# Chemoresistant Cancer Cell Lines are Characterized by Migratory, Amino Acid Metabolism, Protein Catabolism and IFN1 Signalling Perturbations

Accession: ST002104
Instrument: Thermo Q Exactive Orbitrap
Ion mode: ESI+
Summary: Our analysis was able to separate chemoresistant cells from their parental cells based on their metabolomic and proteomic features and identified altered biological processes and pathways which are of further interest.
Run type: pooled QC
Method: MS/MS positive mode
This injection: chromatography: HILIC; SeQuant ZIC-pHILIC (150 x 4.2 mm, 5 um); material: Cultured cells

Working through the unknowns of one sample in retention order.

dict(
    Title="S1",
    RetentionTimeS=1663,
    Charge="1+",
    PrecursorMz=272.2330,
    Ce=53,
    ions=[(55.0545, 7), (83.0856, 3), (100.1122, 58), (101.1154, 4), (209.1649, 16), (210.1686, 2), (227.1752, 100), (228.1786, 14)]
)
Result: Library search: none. Formula candidates: C14H30N3O2+ (score 0.85, explains 79%). If right, neutral C14H29N3O2, [M+H]+. Assuming C14H30N3O2+: main product ions: 227.1752 C12H23N2O2+, 209.1649 C12H21N2O+, 100.1122 C6H14N+, 55.0545 C4H7+. Neutral losses: C2H7N to 227.1752.

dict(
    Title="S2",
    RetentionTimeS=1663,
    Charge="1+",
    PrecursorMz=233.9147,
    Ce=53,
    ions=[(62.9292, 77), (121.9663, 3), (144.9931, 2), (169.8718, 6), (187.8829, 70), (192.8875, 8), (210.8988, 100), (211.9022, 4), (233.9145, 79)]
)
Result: Likely inorganic or metal-containing ion. Estimated probability 0.80.

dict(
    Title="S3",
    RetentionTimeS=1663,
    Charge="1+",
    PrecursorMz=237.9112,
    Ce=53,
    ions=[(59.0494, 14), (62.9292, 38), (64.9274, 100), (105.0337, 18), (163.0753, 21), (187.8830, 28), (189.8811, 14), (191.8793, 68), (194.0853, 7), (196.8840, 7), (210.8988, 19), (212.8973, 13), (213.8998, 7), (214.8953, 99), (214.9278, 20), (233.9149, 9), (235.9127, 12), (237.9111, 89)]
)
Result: Likely inorganic or metal-containing ion. Estimated probability 0.80.

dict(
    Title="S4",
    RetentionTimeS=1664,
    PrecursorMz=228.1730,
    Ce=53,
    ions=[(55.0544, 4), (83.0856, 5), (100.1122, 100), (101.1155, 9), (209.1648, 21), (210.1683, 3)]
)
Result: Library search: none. No formula scored well. Small ions: 100.1122 C6H14N+, 83.0856 C6H11+. The spectrum may be mixed.

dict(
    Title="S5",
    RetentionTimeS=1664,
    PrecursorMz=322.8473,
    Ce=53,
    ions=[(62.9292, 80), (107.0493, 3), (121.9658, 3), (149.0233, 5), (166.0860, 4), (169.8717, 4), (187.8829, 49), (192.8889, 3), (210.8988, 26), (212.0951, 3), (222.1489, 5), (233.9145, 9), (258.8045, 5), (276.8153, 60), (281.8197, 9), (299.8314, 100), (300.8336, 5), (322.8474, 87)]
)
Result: Likely inorganic or metal-containing ion. Estimated probability 0.80.

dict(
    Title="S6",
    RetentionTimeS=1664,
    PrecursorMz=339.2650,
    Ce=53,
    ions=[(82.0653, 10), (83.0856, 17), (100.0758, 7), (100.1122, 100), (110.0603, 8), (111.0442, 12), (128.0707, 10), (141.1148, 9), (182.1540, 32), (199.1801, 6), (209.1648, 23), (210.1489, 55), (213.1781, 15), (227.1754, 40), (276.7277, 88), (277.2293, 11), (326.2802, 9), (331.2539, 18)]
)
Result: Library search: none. No formula scored well. Small ions: 128.0707 C6H10NO2+, 111.0442 C6H7O2+, 110.0603 C6H8NO+, 100.1122 C6H14N+, 100.0758 C5H10NO+, 83.0856 C6H11+, 82.0653 C5H8N+.

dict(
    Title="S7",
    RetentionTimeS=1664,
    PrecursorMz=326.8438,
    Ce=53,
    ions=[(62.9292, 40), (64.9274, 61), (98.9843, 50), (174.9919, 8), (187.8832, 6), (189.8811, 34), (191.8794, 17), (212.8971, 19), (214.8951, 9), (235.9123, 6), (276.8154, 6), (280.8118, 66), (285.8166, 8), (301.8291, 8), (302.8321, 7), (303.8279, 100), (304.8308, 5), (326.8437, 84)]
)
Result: Likely inorganic or metal-containing ion. Estimated probability 0.80.

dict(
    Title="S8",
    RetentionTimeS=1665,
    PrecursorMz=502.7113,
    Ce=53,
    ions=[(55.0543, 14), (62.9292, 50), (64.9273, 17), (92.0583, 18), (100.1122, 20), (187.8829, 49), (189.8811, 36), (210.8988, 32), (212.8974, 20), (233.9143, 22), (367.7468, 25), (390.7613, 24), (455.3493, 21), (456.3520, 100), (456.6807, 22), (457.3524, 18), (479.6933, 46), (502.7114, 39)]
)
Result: Likely inorganic or metal-containing ion. A better scan would help confirm this. Estimated probability 0.78.

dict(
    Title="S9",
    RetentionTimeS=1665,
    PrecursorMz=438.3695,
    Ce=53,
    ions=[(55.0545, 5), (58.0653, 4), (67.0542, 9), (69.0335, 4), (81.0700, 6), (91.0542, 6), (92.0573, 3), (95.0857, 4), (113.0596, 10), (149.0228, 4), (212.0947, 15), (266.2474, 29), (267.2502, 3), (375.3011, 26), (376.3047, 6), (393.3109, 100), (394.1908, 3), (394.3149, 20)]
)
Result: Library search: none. Formula candidates: C25H48N3O3+ (score 0.33, explains 77%). Neutral losses: C2H7N to 393.3109. Small ions: 113.0596 C6H9O2+, 91.0542 C7H7+, 81.0700 C6H9+, 67.0542 C5H7+.

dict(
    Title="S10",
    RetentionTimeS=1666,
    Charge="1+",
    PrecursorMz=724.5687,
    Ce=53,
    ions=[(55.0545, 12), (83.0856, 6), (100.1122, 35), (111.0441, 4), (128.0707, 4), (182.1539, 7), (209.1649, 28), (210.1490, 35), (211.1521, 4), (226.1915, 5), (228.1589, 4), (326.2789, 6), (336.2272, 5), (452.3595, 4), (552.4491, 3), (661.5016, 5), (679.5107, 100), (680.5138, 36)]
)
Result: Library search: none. No formula scored well. Neutral losses: C2H7N to 679.5107. Small ions: 100.1122 C6H14N+, 83.0856 C6H11+, 55.0545 C4H7+.

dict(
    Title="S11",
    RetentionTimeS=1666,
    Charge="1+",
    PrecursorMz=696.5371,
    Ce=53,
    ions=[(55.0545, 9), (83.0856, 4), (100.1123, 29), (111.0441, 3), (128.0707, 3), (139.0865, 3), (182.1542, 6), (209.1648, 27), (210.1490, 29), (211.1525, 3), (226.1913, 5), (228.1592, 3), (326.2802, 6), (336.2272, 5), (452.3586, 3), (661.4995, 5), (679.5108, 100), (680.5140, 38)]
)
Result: Tentatively O=C1CCCCC(=O)NCCCCCCNC(=O)CCCCC(=O)NCCCCCCNC(=O)CCCCC(=O)NCCCCCCN1 or a related isomer (C36H66N6O6, [M+NH4]+). Estimated probability 0.51.
Annotated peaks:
- 679.5108: C36H67N6O6+
- 326.2802: C18H36N3O2+
- 226.1913: C12H24N3O+
- 210.1490: C12H20NO2+
- 209.1648: C12H21N2O+
- 182.1542: C11H20NO+
- 100.1123: C6H14N+
- 55.0545: C4H7+
Ranked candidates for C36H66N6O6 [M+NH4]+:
- O=C1CCCCC(=O)NCCCCCCNC(=O)CCCCC(=O)NCCCCCCNC(=O)CCCCC(=O)NCCCCCCN1 0.36
- other 0.64

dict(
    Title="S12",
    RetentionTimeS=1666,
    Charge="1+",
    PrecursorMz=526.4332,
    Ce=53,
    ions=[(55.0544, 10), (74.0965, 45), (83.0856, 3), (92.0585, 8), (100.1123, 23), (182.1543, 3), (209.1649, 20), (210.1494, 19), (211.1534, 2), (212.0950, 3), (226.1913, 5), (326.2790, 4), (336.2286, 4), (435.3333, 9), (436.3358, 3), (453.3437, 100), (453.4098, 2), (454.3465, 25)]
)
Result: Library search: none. No formula scored well. Small ions: 100.1123 C6H14N+, 74.0965 C4H12N+, 55.0544 C4H7+.

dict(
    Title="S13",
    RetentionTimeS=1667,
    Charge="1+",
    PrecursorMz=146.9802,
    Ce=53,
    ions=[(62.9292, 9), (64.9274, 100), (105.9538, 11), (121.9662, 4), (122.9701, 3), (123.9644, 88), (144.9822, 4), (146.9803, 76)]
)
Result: Likely inorganic or metal-containing ion. Estimated probability 0.80.

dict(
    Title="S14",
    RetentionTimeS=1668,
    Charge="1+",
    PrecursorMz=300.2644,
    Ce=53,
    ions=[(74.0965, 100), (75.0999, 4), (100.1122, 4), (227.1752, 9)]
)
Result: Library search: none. Formula candidates: C16H34N3O2+ (score 0.81, explains 78%). If right, neutral C16H33N3O2, [M+H]+. Assuming C16H34N3O2+: main product ions: 227.1752 C12H23N2O2+, 74.0965 C4H12N+.

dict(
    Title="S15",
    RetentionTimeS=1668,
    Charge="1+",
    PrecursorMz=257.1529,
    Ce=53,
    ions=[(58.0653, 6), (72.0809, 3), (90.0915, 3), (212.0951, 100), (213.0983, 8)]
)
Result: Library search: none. No formula scored well. Neutral losses: C2H7N to 212.0951. Small ions: 58.0653 C3H8N+.
